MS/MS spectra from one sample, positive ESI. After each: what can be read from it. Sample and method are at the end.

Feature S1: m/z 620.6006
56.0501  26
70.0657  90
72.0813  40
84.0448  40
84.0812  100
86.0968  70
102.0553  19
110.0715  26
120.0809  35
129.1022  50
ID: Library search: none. Formula: undetermined. Small ions: 120.0809 C8H10N+, 110.0715 C5H8N3+, 102.0553 C4H8NO2+, 86.0968 C5H12N+, 84.0812 C5H10N+, 84.0448 C4H6NO+, 72.0813 C4H10N+, 70.0657 C4H8N+, 56.0501 C3H6N+. Often a marker: 120.0809 (phenylalanine immonium), 110.0715 (histidine immonium), 84.0812 (lysine or pipecolate immonium); isomers are possible. Retention time: 359 s.

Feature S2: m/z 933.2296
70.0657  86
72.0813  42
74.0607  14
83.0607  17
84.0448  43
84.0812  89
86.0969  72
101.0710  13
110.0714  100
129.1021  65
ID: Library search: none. Formula: undetermined. Small ions: 110.0714 C5H8N3+, 101.0710 C4H9N2O+, 86.0969 C5H12N+, 84.0812 C5H10N+, 84.0448 C4H6NO+, 83.0607 C4H7N2+, 74.0607 C3H8NO+, 72.0813 C4H10N+, 70.0657 C4H8N+. Often a marker: 110.0714 (histidine immonium), 86.0969 (leucine or isoleucine immonium), 84.0812 (lysine or pipecolate immonium); isomers are possible. Retention time: 374 s.

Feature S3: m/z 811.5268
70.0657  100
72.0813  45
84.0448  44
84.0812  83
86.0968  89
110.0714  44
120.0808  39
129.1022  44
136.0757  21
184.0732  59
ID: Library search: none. Formula: undetermined. Small ions: 120.0808 C8H10N+, 110.0714 C5H8N3+, 86.0968 C5H12N+, 84.0812 C5H10N+, 84.0448 C4H6NO+, 72.0813 C4H10N+, 70.0657 C4H8N+. Often a marker: 120.0808 (phenylalanine immonium), 110.0714 (histidine immonium), 84.0812 (lysine or pipecolate immonium); isomers are possible. Retention time: 356 s.

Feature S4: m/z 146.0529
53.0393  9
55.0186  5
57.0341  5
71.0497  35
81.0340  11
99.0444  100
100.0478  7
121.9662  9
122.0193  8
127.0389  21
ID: Ion formula C6H9O4+; adduct and structure open. The selected precursor is its M+1 isotope peak. Estimated probability 0.98. Retention time: 414 s.

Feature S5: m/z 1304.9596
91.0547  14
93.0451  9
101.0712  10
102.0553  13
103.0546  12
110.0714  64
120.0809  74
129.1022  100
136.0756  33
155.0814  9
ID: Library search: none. Formula: undetermined. Small ions: 120.0809 C8H10N+, 110.0714 C5H8N3+, 103.0546 C8H7+, 102.0553 C4H8NO2+, 101.0712 C4H9N2O+, 93.0451 C5H5N2+, 91.0547 C7H7+. Often a marker: 120.0809 (phenylalanine immonium), 110.0714 (histidine immonium); isomers are possible. Retention time: 367 s.

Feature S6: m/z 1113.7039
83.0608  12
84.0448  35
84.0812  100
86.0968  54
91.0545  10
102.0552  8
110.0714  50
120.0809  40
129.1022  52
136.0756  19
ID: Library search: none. Formula: undetermined. Small ions: 120.0809 C8H10N+, 110.0714 C5H8N3+, 102.0552 C4H8NO2+, 91.0545 C7H7+, 86.0968 C5H12N+, 84.0812 C5H10N+, 84.0448 C4H6NO+, 83.0608 C4H7N2+. Often a marker: 120.0809 (phenylalanine immonium), 110.0714 (histidine immonium), 86.0968 (leucine or isoleucine immonium); isomers are possible. Retention time: 362 s.

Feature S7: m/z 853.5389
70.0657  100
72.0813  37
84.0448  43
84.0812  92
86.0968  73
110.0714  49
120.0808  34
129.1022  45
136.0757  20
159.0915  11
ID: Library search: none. Formula: undetermined. Small ions: 159.0915 C10H11N2+, 120.0808 C8H10N+, 110.0714 C5H8N3+, 86.0968 C5H12N+, 84.0812 C5H10N+, 84.0448 C4H6NO+, 72.0813 C4H10N+, 70.0657 C4H8N+. Often a marker: 120.0808 (phenylalanine immonium), 110.0714 (histidine immonium), 86.0968 (leucine or isoleucine immonium); isomers are possible. Retention time: 357 s.

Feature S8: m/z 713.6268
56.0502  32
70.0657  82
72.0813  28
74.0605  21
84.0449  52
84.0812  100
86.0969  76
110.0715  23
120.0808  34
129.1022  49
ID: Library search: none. Formula: undetermined. Small ions: 120.0808 C8H10N+, 110.0715 C5H8N3+, 86.0969 C5H12N+, 84.0812 C5H10N+, 84.0449 C4H6NO+, 74.0605 C3H8NO+, 72.0813 C4H10N+, 70.0657 C4H8N+, 56.0502 C3H6N+. Often a marker: 120.0808 (phenylalanine immonium), 110.0715 (histidine immonium), 86.0969 (leucine or isoleucine immonium); isomers are possible. Retention time: 366 s.

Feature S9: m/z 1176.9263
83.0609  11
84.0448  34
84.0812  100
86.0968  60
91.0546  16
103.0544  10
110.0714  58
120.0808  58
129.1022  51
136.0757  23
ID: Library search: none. Formula: undetermined. Small ions: 120.0808 C8H10N+, 110.0714 C5H8N3+, 103.0544 C8H7+, 91.0546 C7H7+, 86.0968 C5H12N+, 84.0812 C5H10N+, 84.0448 C4H6NO+, 83.0609 C4H7N2+. Often a marker: 120.0808 (phenylalanine immonium), 110.0714 (histidine immonium), 91.0546 (benzyl or tropylium); isomers are possible. Retention time: 361 s.

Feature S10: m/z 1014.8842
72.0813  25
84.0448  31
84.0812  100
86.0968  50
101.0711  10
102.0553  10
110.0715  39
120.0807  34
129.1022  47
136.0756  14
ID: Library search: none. Formula: undetermined. Small ions: 120.0807 C8H10N+, 110.0715 C5H8N3+, 102.0553 C4H8NO2+, 101.0711 C4H9N2O+, 86.0968 C5H12N+, 84.0812 C5H10N+, 84.0448 C4H6NO+, 72.0813 C4H10N+. Often a marker: 120.0807 (phenylalanine immonium), 110.0715 (histidine immonium), 86.0968 (leucine or isoleucine immonium); isomers are possible. Retention time: 366 s.

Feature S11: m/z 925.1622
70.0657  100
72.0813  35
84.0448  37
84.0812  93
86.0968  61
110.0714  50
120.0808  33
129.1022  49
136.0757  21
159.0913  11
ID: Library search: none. Formula: undetermined. Small ions: 159.0913 C10H11N2+, 120.0808 C8H10N+, 110.0714 C5H8N3+, 86.0968 C5H12N+, 84.0812 C5H10N+, 84.0448 C4H6NO+, 72.0813 C4H10N+, 70.0657 C4H8N+. Often a marker: 120.0808 (phenylalanine immonium), 110.0714 (histidine immonium), 86.0968 (leucine or isoleucine immonium); isomers are possible. Retention time: 361 s.

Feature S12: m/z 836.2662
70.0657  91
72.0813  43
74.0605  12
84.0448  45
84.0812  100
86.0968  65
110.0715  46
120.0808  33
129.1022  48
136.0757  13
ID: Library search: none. Formula: undetermined. Small ions: 120.0808 C8H10N+, 110.0715 C5H8N3+, 86.0968 C5H12N+, 84.0812 C5H10N+, 84.0448 C4H6NO+, 74.0605 C3H8NO+, 72.0813 C4H10N+, 70.0657 C4H8N+. Often a marker: 120.0808 (phenylalanine immonium), 110.0715 (histidine immonium), 84.0812 (lysine or pipecolate immonium); isomers are possible. Retention time: 367 s.

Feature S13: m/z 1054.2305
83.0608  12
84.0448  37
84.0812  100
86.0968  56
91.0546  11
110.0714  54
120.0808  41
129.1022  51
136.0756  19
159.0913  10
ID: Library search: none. Formula: undetermined. Small ions: 159.0913 C10H11N2+, 120.0808 C8H10N+, 110.0714 C5H8N3+, 91.0546 C7H7+, 86.0968 C5H12N+, 84.0812 C5H10N+, 84.0448 C4H6NO+, 83.0608 C4H7N2+. Often a marker: 120.0808 (phenylalanine immonium), 110.0714 (histidine immonium), 86.0968 (leucine or isoleucine immonium); isomers are possible. Retention time: 357 s.

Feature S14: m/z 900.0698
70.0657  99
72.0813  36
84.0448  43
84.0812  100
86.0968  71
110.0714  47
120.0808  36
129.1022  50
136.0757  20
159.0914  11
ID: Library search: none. Formula: undetermined. Small ions: 159.0914 C10H11N2+, 120.0808 C8H10N+, 110.0714 C5H8N3+, 86.0968 C5H12N+, 84.0812 C5H10N+, 84.0448 C4H6NO+, 72.0813 C4H10N+, 70.0657 C4H8N+. Often a marker: 120.0808 (phenylalanine immonium), 110.0714 (histidine immonium), 86.0968 (leucine or isoleucine immonium); isomers are possible. Retention time: 355 s.

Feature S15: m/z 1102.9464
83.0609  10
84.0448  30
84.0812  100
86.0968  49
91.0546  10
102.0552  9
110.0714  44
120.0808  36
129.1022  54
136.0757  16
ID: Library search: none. Formula: undetermined. Small ions: 120.0808 C8H10N+, 110.0714 C5H8N3+, 102.0552 C4H8NO2+, 91.0546 C7H7+, 86.0968 C5H12N+, 84.0812 C5H10N+, 84.0448 C4H6NO+, 83.0609 C4H7N2+. Often a marker: 120.0808 (phenylalanine immonium), 110.0714 (histidine immonium), 86.0968 (leucine or isoleucine immonium); isomers are possible. Retention time: 362 s.

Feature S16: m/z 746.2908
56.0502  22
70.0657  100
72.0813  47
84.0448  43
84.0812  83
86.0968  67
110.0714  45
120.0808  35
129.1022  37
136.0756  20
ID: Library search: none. Formula: undetermined. Small ions: 120.0808 C8H10N+, 110.0714 C5H8N3+, 86.0968 C5H12N+, 84.0812 C5H10N+, 84.0448 C4H6NO+, 72.0813 C4H10N+, 70.0657 C4H8N+, 56.0502 C3H6N+. Often a marker: 120.0808 (phenylalanine immonium), 110.0714 (histidine immonium), 84.0812 (lysine or pipecolate immonium); isomers are possible. Retention time: 360 s.

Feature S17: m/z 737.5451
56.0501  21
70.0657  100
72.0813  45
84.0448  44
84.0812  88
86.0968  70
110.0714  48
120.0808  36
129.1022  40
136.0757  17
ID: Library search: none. Formula: undetermined. Small ions: 120.0808 C8H10N+, 110.0714 C5H8N3+, 86.0968 C5H12N+, 84.0812 C5H10N+, 84.0448 C4H6NO+, 72.0813 C4H10N+, 70.0657 C4H8N+, 56.0501 C3H6N+. Often a marker: 120.0808 (phenylalanine immonium), 110.0714 (histidine immonium), 84.0812 (lysine or pipecolate immonium); isomers are possible. Retention time: 361 s.

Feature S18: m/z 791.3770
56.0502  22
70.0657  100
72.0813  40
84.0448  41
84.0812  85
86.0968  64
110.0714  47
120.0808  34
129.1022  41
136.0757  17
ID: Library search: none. Formula: undetermined. Small ions: 120.0808 C8H10N+, 110.0714 C5H8N3+, 86.0968 C5H12N+, 84.0812 C5H10N+, 84.0448 C4H6NO+, 72.0813 C4H10N+, 70.0657 C4H8N+, 56.0502 C3H6N+. Often a marker: 120.0808 (phenylalanine immonium), 110.0714 (histidine immonium), 84.0812 (lysine or pipecolate immonium); isomers are possible. Retention time: 362 s.

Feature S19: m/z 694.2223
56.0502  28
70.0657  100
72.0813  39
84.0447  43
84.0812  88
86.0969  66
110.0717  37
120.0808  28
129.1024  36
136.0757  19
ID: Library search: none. Formula: undetermined. Small ions: 120.0808 C8H10N+, 86.0969 C5H12N+, 84.0812 C5H10N+, 84.0447 C4H6NO+, 72.0813 C4H10N+, 70.0657 C4H8N+, 56.0502 C3H6N+. Often a marker: 120.0808 (phenylalanine immonium), 86.0969 (leucine or isoleucine immonium), 84.0812 (lysine or pipecolate immonium); isomers are possible. Retention time: 368 s.

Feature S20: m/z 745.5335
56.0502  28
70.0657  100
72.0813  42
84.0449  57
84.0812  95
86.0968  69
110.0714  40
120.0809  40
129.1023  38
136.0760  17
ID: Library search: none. Tentative formulas, best first: C43H73N2O8+ (91% of fragment height). Small ions: 136.0760 C8H10NO+, 120.0809 C8H10N+, 110.0714 C5H8N3+, 86.0968 C5H12N+, 84.0812 C5H10N+, 84.0449 C4H6NO+, 72.0813 C4H10N+, 70.0657 C4H8N+, 56.0502 C3H6N+. Often a marker: 136.0760 (tyrosine immonium), 120.0809 (phenylalanine immonium), 110.0714 (histidine immonium); isomers are possible. Retention time: 367 s.

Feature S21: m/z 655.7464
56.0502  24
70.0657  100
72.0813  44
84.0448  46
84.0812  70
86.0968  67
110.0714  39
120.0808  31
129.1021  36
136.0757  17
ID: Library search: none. Formula: undetermined. Small ions: 120.0808 C8H10N+, 110.0714 C5H8N3+, 86.0968 C5H12N+, 84.0812 C5H10N+, 84.0448 C4H6NO+, 72.0813 C4H10N+, 70.0657 C4H8N+, 56.0502 C3H6N+. Often a marker: 120.0808 (phenylalanine immonium), 110.0714 (histidine immonium), 86.0968 (leucine or isoleucine immonium); isomers are possible. Retention time: 359 s.

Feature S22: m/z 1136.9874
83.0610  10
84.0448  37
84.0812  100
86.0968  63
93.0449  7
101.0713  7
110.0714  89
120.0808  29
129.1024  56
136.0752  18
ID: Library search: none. Formula: undetermined. Small ions: 120.0808 C8H10N+, 110.0714 C5H8N3+, 101.0713 C4H9N2O+, 93.0449 C5H5N2+, 86.0968 C5H12N+, 84.0812 C5H10N+, 84.0448 C4H6NO+, 83.0610 C4H7N2+. Often a marker: 120.0808 (phenylalanine immonium), 110.0714 (histidine immonium), 86.0968 (leucine or isoleucine immonium); isomers are possible. Retention time: 370 s.

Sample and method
Species: Mus musculus
Instrument: Q Exactive Plus
Preparation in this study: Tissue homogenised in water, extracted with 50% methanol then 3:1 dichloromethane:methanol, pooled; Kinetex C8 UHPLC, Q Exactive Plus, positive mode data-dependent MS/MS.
Material: oesophagus
Strain: C3H/HeJ
Health: acute Chagas disease
Time: 17 days after infection
Treatment: infected, vehicle (water)
Method: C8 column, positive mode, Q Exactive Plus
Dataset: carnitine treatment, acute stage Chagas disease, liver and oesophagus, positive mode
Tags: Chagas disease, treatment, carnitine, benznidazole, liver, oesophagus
